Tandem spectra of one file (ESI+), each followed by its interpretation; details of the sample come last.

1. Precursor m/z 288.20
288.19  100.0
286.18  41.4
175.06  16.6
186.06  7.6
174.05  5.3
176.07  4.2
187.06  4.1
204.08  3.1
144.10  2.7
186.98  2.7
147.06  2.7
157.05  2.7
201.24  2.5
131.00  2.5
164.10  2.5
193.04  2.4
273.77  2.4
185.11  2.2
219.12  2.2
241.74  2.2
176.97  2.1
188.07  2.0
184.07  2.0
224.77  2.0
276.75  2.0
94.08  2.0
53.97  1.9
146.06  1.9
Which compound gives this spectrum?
Likely calcium adduct ion: CaC17H30N+. (p = 0.56). Retention 8.3 min.

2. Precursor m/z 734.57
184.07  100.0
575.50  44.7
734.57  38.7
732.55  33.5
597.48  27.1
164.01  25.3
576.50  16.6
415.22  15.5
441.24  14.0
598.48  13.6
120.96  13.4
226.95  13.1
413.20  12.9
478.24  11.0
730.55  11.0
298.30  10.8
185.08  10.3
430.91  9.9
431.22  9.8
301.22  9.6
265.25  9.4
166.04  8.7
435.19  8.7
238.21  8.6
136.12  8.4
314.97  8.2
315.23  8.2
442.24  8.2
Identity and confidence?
Best ion formula, uncertain: C40H81NO8P+. Retention 10.2 min.

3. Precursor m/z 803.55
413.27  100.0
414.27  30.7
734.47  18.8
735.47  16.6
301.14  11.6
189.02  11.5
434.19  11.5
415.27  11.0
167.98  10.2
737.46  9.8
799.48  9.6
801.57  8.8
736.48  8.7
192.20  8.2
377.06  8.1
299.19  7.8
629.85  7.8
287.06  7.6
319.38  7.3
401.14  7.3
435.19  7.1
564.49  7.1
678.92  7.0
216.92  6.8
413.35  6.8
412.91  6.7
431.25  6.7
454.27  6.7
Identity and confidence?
Best ion formula, uncertain: C48H76NaO8+. (p = 0.57). Retention 10.3 min.

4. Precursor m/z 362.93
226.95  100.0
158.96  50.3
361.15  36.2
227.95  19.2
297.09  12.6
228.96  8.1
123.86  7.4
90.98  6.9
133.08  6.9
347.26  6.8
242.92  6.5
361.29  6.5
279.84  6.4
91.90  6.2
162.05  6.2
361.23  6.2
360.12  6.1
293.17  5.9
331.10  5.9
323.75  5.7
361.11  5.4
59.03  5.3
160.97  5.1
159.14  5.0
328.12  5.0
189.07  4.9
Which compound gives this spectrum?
Likely inorganic or metal-containing ion. This scan alone may not settle the call. (p = 0.71). Retention 11.8 min.

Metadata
Sample origin: Pseudomonas
Mass spectrometer: maXis
Preparation in this study: Bacterial cultures extracted with ethyl acetate or methanol; LC-MS on a maXis qTOF.
Extract: methanol
Dataset: Pseudomonas Isolates HumanLung CF
